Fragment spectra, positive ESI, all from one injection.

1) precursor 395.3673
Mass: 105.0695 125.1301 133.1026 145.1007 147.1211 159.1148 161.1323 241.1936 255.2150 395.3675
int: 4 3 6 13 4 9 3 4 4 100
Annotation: Tentative composition C29H47+. RT = 526 s

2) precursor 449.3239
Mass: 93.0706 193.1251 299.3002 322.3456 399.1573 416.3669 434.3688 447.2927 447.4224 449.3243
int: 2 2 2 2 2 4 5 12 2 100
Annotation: Ion formula C25H46NaO5+; adduct and structure open. Another ion of the same compound would help confirm this. RT = 513 s

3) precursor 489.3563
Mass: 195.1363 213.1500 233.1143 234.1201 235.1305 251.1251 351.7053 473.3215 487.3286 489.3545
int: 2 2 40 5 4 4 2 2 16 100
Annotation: Tentative composition C30H49O5+. A better scan would help confirm this. RT = 522 s

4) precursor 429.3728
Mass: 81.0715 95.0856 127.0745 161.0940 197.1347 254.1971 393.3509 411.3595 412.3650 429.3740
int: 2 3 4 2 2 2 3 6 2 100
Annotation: Ion formula C29H49O2+; adduct and structure open. RT = 542 s

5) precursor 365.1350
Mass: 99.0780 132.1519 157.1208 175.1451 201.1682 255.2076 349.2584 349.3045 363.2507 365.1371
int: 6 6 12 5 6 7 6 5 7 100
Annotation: No formula scored well. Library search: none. RT = 498 s

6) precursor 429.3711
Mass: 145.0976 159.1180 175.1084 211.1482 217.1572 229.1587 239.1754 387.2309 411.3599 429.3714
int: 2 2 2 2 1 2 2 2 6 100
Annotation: Ion formula C29H49O2+; adduct and structure open. RT = 541 s

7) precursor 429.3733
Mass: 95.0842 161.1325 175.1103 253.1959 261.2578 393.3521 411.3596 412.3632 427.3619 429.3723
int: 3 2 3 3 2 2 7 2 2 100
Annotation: Ion formula C29H49O2+; adduct and structure open. RT = 545 s

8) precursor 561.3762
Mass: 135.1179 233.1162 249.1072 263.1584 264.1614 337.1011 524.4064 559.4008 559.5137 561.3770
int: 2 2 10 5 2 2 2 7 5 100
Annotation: No formula scored well. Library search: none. RT = 507 s

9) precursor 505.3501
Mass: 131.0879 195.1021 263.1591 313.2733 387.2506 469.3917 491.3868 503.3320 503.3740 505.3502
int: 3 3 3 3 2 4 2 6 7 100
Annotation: Tentative composition C28H50NaO6+. Another ion of the same compound would help confirm this. RT = 508 s

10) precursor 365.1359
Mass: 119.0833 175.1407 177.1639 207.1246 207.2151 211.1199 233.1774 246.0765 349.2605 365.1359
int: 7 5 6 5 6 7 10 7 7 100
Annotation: No formula scored well. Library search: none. RT = 500 s

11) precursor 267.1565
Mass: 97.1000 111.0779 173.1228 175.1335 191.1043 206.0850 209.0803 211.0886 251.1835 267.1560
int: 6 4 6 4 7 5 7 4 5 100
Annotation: Tentative composition C13H24NaO4+. RT = 503 s

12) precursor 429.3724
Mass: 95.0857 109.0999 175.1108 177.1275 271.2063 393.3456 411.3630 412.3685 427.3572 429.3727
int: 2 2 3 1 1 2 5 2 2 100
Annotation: C29H49O2+; most likely C29H48O2 as [M+H]+. No structure assigned. RT = 538 s.
Chance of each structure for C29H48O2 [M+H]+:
  CCC(CCC(C)C1CCC2C3C(=O)C=C4CC(O)CCC4(C)C3CCC12C)C(C)C: 0.16
  Stigmastane-3,6-dione, CCC(CCC(C)C1CCC2C3CC(=O)C4CC(=O)CCC4(C)C3CCC12C)C(C)C: 0.13
  1alpha-Hydroxyvitamin D5, C=C1C(=CC=C2CCCC3(C)C2CCC3C(C)CCC(CC)C(C)C)CC(O)CC1O: 0.11
  C=C(C)C(CC)CCC(C)C1CCC2C3CC=C4CC(O)CC(O)C4(C)C3CCC12C: 0.05
  none of these: 0.55
Fragment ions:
  95.0857 = C7H11+
  109.0999 = C8H13+
  175.1108 = C12H15O+
  177.1275 = C12H17O+
  271.2063 = C19H27O+
  411.3630 = C29H47O+
  429.3727 = precursor

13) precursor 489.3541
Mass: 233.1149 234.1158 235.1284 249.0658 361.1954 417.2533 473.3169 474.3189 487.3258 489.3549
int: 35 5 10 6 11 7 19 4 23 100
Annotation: Tentative composition C28H50NaO5+. A better scan would help confirm this. RT = 523 s

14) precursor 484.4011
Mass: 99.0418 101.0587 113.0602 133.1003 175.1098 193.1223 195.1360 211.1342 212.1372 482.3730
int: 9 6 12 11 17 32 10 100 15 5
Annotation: Tentative composition C28H54NO5+. RT = 522 s.
Fragment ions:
  101.0587 = C5H9O2+
  113.0602 = C6H9O2+
  133.1003 = C10H13+
  193.1223 = C12H17O2+
  195.1360 = C12H19O2+
  211.1342 = C15H17N+•

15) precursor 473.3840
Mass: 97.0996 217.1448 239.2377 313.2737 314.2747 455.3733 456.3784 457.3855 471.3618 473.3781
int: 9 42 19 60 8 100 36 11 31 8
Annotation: Tentative composition C27H53O6+. RT = 490 s.
Fragment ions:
  239.2377 = C16H31O+
  313.2737 = C19H37O3+
  455.3733 = C27H51O5+
  473.3781 = precursor

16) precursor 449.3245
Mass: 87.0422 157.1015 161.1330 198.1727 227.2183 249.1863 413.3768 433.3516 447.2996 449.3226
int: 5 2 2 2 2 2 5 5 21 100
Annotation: Fragments with one fitting formula: 161.1330 C12H17+, 157.1015 C12H13+. No formula scored well. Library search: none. RT = 490 s

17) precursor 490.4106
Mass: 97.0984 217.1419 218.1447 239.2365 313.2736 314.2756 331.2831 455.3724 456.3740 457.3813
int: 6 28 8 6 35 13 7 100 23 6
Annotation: Tentative composition C27H56NO6+. RT = 488 s.
Fragment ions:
  217.1419 = C11H21O4+
  239.2365 = C16H31O+
  313.2736 = C19H37O3+
  331.2831 = C19H39O4+
  455.3724 = C27H51O5+

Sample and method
Study organism: Homo sapiens
Mass spectrometer: maXis
Preparation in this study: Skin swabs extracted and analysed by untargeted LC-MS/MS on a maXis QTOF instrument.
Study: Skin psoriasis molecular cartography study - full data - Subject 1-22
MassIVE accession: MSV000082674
